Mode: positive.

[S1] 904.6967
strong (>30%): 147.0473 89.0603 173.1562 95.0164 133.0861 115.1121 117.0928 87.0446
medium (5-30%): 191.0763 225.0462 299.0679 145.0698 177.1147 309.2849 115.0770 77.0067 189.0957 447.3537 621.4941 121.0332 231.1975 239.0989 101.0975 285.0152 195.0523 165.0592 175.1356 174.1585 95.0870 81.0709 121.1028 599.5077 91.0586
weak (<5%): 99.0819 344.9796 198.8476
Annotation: Best ion formula, uncertain: C46H98NO15+. This scan alone may not settle the call. It comes off at 5.9 min.

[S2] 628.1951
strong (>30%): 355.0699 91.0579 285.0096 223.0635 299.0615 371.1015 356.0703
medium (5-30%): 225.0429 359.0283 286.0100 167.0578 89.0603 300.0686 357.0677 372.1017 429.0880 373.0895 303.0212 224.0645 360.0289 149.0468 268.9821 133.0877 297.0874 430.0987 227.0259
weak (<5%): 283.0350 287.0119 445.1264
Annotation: Reads as siloxane background ion. It comes off at 5.9 min.

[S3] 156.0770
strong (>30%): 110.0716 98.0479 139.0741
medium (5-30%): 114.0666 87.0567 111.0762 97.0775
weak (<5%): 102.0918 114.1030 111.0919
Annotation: Likely histidine, NC(Cc1c[nH]cn1)C(=O)O (C6H9N3O2, [M+H]+). It comes off at 6.0 min.
Possible structures for C6H9N3O2 [M+H]+ (probability): histidine, NC(Cc1c[nH]cn1)C(=O)O: 75%; something else: 25%
Peaks: 110.0716 C5H8N3+ histidine immonium; 114.0666 C4H8N3O+ (loss of C2H2O); 139.0741 C6H9N3O+•

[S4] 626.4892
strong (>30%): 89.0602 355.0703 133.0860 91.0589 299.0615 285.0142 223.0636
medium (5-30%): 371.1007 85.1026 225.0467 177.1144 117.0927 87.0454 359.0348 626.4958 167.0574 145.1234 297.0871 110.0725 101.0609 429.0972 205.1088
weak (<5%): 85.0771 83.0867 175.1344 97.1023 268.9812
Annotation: Reads as siloxane background ion. It comes off at 6.0 min.

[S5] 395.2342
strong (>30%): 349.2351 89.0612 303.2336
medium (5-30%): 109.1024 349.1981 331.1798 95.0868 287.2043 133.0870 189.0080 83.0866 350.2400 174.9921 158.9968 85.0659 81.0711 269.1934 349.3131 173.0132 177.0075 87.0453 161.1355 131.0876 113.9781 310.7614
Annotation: By mass alone: 133.0870 C6H13O3+, 83.0866 C6H11+. Commonly read as 133.0870 (polyethylene glycol unit), though other structures fit. Formula: undetermined. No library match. It comes off at 6.0 min.

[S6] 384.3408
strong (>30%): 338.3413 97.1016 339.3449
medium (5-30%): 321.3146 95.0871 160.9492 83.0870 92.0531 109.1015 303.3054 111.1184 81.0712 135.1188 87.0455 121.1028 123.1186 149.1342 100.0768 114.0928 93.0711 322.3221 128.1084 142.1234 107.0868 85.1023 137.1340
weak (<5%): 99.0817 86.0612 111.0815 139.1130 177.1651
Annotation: By mass alone: 142.1234 C8H16NO+, 109.1015 C8H13+, 100.0768 C5H10NO+, 97.1016 C7H13+, 85.1023 C6H13+. Formula: undetermined. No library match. It comes off at 6.0 min.

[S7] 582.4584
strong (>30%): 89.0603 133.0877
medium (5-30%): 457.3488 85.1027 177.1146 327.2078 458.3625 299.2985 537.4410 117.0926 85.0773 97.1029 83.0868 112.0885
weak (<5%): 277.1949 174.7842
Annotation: Composition C30H64NO9+; not identified further. This scan alone may not settle the call. It comes off at 6.0 min.

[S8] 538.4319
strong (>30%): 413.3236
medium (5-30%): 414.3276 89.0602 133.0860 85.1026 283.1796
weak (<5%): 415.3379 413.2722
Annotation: Best ion formula, uncertain: C28H60NO8+. This scan alone may not settle the call. Some main peaks are unassigned, so the spectrum may be mixed. It comes off at 6.0 min.

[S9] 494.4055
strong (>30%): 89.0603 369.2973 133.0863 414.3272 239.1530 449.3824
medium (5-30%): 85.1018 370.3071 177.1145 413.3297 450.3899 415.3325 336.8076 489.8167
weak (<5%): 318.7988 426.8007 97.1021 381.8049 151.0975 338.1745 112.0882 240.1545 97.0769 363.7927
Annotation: Best ion formula, uncertain: C26H56NO7+. This scan alone may not settle the call. It comes off at 6.0 min.
Peaks: 85.1018 C6H13+; 97.1021 C7H13+; 151.0975 C6H15O4+; 239.1530 C13H21NO3+•

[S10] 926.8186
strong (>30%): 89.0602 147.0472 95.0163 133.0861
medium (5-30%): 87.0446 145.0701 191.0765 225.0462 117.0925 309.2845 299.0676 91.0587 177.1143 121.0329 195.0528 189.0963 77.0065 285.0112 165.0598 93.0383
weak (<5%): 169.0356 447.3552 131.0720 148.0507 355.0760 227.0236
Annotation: By mass alone: 89.0602 C4H9O2+, 87.0446 C4H7O2+. Commonly read as 89.0602 (polyethylene glycol unit), though other structures fit. Formula: undetermined. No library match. It comes off at 6.0 min.

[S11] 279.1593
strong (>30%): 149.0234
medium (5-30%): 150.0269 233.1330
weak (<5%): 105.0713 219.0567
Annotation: Likely formula C16H22O4 ([M+H]+, ion C16H23O4+). Class: Benzene and substituted derivatives. This scan alone may not settle the call. It comes off at 6.0 min.
Possible structures for C16H22O4 [M+H]+ (probability): Dibutyl phthalate, CCCCOC(=O)c1ccccc1C(=O)OCCCC: 30%; Diisobutyl phthalate, CC(C)COC(=O)c1ccccc1C(=O)OCC(C)C: 5%; Octyl hydrogen phthalate, CCCCCCCCOC(=O)c1ccccc1C(=O)O: 5%; something else: 60%
Peaks: 149.0234 C8H5O3+

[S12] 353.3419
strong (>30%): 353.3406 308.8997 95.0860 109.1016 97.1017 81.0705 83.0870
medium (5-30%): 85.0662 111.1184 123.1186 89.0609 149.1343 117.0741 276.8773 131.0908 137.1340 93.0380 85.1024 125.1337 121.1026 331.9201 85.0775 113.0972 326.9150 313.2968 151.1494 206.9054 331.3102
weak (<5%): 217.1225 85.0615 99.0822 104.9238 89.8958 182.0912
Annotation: By mass alone: 151.1494 C11H19+, 125.1337 C9H17+, 113.0972 C7H13O+, 109.1016 C8H13+, 97.1017 C7H13+, 95.0860 C7H11+, 81.0705 C6H9+. Formula: undetermined. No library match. It comes off at 6.0 min.

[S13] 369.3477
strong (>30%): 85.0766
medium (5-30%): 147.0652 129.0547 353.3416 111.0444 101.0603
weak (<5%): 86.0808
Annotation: Best ion formula, uncertain: C22H45N2O2+. It comes off at 6.0 min.
Possible structures for C22H44N2O2 [M+H]+ (probability): CCCCCCCCCCCCCCCCCC(=O)NCCCC(N)=O (in silico): 17%; something else: 83%
Peaks: 85.0766 C4H9N2+; 101.0603 C5H9O2+; 111.0444 C6H7O2+

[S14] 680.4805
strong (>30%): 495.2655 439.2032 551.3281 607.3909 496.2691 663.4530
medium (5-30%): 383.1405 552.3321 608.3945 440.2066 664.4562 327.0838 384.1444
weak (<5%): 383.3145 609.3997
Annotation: Likely Tris(2,4-di-tert-butylphenyl)phosphate, CC(C)(C)c1ccc(OP(=O)(Oc2ccc(C(C)(C)C)cc2C(C)(C)C)Oc2ccc(C(C)(C)C)cc2C(C)(C)C)c(C(C)(C)C)c1 (C42H63O4P, [M+NH4]+). Class: Organic phosphoric acids and derivatives. It comes off at 6.1 min.
Possible structures for C42H63O4P [M+NH4]+ (probability): Tris(2,4-di-tert-butylphenyl)phosphate, CC(C)(C)c1ccc(OP(=O)(Oc2ccc(C(C)(C)C)cc2C(C)(C)C)Oc2ccc(C(C)(C)C)cc2C(C)(C)C)c(C(C)(C)C)c1: 85%; something else: 15%
Peaks: 383.1405 C22H24O4P+; 439.2032 C26H32O4P+; 495.2655 C30H40O4P+; 551.3281 C34H48O4P+; 607.3909 C38H56O4P+ (loss of C4H11N); 663.4530 C42H64O4P+ (loss of NH3)

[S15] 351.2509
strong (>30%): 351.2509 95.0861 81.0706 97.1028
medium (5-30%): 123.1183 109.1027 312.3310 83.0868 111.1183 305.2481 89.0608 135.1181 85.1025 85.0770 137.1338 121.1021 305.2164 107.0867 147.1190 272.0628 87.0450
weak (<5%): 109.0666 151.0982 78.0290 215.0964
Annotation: Composition C19H36NaO4+; not identified further. Another ion of the same compound would help confirm this. It comes off at 6.1 min.

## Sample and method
Listed for the study as a whole: Homo sapiens, environmental samples
Acquired on: Orbitrap (Q-Exactive)
Study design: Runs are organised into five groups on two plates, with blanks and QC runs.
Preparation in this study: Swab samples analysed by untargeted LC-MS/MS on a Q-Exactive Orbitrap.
Sample: material: swab
Repository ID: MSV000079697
